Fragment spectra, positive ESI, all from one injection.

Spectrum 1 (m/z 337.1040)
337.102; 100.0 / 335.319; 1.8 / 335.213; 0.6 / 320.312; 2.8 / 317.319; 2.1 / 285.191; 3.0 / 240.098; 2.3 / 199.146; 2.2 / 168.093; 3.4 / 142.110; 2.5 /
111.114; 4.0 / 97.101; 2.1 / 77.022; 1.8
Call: Ion formula probably C18H18NaO5+. Another ion of the same compound would help confirm this. Retention 499 s.

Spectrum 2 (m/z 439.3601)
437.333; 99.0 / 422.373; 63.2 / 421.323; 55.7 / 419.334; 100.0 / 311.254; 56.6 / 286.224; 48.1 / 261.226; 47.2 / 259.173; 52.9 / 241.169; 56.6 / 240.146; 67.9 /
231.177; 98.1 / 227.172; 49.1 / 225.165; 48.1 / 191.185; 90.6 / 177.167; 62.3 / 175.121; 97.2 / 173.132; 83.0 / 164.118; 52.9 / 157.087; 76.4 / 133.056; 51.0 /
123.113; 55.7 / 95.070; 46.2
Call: Ion formula probably C30H47O2+. A better scan would help confirm this. Some main peaks are unassigned, so the spectrum may be mixed. Retention 500 s.

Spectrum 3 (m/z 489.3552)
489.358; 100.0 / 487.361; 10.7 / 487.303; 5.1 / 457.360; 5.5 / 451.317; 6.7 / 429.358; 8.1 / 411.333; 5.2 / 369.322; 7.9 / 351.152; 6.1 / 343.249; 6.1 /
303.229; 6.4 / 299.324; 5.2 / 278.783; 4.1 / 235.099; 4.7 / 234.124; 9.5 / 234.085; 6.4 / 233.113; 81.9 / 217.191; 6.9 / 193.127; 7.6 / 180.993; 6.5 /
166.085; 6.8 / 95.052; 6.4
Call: Ion C28H50NaO5+, likely [M+Na]+ of C28H50O5; structure open. A better scan would help confirm this. Retention 501 s.
Assigned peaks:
233.113: C12H18NaO3+
429.358: C25H49O5+ (loss of C3HNa)
489.358: precursor

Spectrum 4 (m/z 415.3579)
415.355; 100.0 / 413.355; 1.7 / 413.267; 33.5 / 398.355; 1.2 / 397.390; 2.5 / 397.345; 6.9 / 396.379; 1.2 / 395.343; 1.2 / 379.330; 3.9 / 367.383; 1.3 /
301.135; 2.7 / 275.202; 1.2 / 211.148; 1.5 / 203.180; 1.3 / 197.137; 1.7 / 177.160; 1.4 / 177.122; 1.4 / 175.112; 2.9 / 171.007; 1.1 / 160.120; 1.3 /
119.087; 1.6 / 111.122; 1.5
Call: Ion formula probably C28H47O2+. A better scan would help confirm this. Retention 502 s.

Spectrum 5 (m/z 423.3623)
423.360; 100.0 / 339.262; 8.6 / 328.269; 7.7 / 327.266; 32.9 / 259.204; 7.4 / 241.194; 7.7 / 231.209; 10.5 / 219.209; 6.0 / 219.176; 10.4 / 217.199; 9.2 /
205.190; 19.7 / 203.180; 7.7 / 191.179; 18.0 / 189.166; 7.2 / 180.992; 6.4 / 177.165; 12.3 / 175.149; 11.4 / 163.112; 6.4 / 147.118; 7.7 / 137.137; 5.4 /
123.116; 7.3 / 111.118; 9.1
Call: Ion C30H47O+, likely [M+H]+ of C30H46O; structure open. A better scan would help confirm this. Retention 502 s.
Assigned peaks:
111.118: C8H15+
123.116: C9H15+
147.118: C11H15+
163.112: C11H15O+
175.149: C13H19+
177.165: C13H21+
189.166: C14H21+
191.179: C14H23+
203.180: C15H23+
219.176: C15H23O+
219.209: C16H27+
231.209: C17H27+
241.194: C18H25+
259.204: C18H27O+
327.266: C23H35O+ (loss of C7H12)
423.360: precursor

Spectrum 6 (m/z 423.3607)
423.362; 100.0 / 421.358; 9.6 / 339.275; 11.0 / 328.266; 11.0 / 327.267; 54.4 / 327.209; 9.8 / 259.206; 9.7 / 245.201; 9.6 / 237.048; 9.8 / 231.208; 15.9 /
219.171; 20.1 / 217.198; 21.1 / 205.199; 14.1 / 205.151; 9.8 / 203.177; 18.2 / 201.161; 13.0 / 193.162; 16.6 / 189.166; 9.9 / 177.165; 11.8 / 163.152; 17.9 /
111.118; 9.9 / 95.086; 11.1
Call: Ion formula probably C30H47O+. A better scan would help confirm this. Retention 505 s.

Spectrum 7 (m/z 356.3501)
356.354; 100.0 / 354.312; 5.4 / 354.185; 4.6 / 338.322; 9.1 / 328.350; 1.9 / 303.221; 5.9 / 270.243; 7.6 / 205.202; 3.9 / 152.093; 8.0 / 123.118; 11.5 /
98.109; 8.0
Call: Composition C22H46NO2+; not identified further. A better scan would help confirm this. Retention 506 s.
Possible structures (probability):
0.17 Phytyl acetate, CC(=O)OCC=C(C)CCCC(C)CCCC(C)CCCC(C)C as [M+NH4]+
0.03 C=CC(C)(CCCC(C)CCCC(C)CCCC(C)C)OC(C)=O as [M+NH4]+
0.03 N-butyl-12-hydroxyoctadecanamide, CCCCCCC(O)CCCCCCCCCCC(=O)NCCCC as [M+H]+
0.77 none of these
Assigned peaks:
123.118: C9H15+
270.243: C16H32NO2+ (loss of C6H14)
356.354: precursor

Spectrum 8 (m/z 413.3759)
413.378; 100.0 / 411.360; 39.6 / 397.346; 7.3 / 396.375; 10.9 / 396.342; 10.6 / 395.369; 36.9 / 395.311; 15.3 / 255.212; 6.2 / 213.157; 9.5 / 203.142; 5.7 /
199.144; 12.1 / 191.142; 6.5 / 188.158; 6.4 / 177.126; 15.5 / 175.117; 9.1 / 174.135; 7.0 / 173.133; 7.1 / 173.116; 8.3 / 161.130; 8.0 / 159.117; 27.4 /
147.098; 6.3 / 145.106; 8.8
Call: Ion formula probably C29H49O+. Retention 506 s.

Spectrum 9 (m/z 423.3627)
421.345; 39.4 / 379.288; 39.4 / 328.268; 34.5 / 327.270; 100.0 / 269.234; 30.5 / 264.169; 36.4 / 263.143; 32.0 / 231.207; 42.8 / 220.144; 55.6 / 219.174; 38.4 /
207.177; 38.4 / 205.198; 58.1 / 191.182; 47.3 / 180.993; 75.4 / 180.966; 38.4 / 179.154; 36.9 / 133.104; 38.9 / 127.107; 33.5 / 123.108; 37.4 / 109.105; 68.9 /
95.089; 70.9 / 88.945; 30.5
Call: Formula: undetermined. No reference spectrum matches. Retention 506 s.

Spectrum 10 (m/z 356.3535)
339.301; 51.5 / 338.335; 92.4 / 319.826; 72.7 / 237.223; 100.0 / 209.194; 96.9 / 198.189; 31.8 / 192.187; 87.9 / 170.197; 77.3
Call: Ion formula probably C22H46NO2+. A better scan would help confirm this. Retention 507 s.

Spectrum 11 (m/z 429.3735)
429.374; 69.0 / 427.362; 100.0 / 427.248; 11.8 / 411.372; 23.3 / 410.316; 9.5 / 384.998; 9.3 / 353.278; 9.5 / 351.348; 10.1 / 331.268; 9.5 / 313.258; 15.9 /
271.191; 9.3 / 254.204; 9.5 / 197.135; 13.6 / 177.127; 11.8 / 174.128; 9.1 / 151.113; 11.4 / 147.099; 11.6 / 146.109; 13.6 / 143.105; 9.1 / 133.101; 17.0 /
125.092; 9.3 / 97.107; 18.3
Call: Ion formula probably C29H49O2+. A better scan would help confirm this. Some main peaks are unassigned, so the spectrum may be mixed. Retention 507 s.

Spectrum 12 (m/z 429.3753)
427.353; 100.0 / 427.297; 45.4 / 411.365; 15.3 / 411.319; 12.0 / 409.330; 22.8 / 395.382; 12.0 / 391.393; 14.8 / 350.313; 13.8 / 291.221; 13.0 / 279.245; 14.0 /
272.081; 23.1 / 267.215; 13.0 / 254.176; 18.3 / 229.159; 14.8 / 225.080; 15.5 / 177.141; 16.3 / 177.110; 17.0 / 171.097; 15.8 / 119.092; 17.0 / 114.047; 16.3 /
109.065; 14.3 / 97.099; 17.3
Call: Ion formula probably C29H49O2+. A better scan would help confirm this. Some main peaks are unassigned, so the spectrum may be mixed. Retention 508 s.

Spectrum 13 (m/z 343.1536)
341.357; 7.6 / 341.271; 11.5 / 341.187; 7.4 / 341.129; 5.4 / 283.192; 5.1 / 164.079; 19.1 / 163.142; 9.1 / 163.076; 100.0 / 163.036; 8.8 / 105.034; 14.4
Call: Likely Di(propylene glycol) dibenzoate, CC(COCC(C)OC(=O)c1ccccc1)OC(=O)c1ccccc1 (C20H22O5, [M+H]+). A better scan would help confirm this. Retention 509 s.
Possible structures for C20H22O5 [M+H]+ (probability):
0.76 Di(propylene glycol) dibenzoate, CC(COCC(C)OC(=O)c1ccccc1)OC(=O)c1ccccc1
0.04 2-(2-benzoyloxypropoxy)propyl benzoate, CC(COC(=O)c1ccccc1)OCC(C)OC(=O)c1ccccc1
0.03 3-(3-benzoyloxypropoxy)propyl benzoate, O=C(OCCCOCCCOC(=O)c1ccccc1)c1ccccc1
0.17 none of these
Assigned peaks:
105.034: C7H5O+ benzoyl
163.076: C10H11O2+

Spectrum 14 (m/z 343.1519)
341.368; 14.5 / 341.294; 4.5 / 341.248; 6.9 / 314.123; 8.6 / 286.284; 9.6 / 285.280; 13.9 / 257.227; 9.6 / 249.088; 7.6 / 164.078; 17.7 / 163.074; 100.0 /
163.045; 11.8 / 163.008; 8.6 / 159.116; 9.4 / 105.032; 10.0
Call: Likely Di(propylene glycol) dibenzoate, CC(COCC(C)OC(=O)c1ccccc1)OC(=O)c1ccccc1 (C20H22O5, [M+H]+). Retention 510 s.
Possible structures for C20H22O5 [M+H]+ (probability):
0.83 Di(propylene glycol) dibenzoate, CC(COCC(C)OC(=O)c1ccccc1)OC(=O)c1ccccc1
0.17 none of these
Assigned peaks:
105.032: C7H5O+ benzoyl
159.116: C12H15+
163.074: C10H11O2+

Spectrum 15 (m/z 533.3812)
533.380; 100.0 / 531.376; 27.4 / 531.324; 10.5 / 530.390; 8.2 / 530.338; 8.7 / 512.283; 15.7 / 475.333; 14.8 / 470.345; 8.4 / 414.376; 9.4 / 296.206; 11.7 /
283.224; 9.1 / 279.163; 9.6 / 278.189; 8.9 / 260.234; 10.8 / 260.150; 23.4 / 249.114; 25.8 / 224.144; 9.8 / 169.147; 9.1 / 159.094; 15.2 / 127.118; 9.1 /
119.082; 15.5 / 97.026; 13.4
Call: Composition C30H54NaO6+; not identified further. Another ion of the same compound would help confirm this. Retention 511 s.

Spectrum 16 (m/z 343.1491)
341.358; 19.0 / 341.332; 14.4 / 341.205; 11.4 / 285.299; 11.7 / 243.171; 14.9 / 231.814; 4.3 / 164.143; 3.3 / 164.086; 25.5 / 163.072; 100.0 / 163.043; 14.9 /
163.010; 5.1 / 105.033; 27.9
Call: Ion formula probably C20H23O5+. A better scan would help confirm this. Some main peaks are unassigned, so the spectrum may be mixed. Retention 511 s.

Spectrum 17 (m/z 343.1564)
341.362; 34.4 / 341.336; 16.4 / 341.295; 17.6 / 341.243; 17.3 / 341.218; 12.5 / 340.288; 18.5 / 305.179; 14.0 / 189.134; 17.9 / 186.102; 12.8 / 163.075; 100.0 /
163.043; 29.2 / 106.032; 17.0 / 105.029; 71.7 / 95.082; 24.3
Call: Ion formula probably C20H23O5+. A better scan would help confirm this. Some main peaks are unassigned, so the spectrum may be mixed. Retention 512 s.

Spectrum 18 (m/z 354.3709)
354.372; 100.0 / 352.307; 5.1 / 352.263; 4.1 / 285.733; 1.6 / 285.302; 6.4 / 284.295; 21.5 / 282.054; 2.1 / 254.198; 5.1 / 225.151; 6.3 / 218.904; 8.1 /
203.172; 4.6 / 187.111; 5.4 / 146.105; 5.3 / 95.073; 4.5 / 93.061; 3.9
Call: Ion formula probably C23H48NO+. A better scan would help confirm this. Retention 523 s.

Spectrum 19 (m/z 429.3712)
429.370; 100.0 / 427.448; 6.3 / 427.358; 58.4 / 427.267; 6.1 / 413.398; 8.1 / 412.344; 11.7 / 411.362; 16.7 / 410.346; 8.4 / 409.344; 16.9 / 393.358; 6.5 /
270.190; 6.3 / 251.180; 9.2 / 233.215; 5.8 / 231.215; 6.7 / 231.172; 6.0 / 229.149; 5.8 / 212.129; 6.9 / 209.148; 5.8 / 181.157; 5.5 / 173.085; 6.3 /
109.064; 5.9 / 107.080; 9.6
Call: Ion formula probably C29H49O2+. A better scan would help confirm this. Retention 524 s.

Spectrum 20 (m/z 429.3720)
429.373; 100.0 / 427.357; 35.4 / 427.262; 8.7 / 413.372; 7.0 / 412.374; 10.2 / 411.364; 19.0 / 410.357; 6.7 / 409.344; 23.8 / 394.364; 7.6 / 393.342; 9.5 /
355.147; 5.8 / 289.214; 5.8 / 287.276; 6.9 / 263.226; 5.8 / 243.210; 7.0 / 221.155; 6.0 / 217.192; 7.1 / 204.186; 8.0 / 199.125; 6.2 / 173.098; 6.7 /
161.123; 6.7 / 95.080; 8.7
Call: Ion formula probably C29H49O2+. Retention 525 s.

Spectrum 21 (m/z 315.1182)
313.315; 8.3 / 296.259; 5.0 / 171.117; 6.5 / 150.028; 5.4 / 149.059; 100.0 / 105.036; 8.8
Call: [M+H]+ of C18H18O5; best candidate, uncertain: Diethylene glycol dibenzoate, O=C(OCCOCCOC(=O)c1ccccc1)c1ccccc1. Class: Benzene and substituted derivatives. Retention 529 s.
Possible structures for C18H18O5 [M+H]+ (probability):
0.58 Diethylene glycol dibenzoate, O=C(OCCOCCOC(=O)c1ccccc1)c1ccccc1
0.42 none of these
Assigned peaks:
149.059: C9H9O2+
171.117: C13H15+

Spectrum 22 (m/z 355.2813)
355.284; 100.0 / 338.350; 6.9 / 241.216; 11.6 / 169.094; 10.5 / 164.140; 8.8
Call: Ion formula probably C21H39O4+. A better scan would help confirm this. Retention 530 s.

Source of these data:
Organism: Homo sapiens
Acquired on: maXis
Treatment: decomposition of donor body outdoors
Method: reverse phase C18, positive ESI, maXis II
Extract: 80% methanol
Material: skin swab
Clinical group: deceased
Title: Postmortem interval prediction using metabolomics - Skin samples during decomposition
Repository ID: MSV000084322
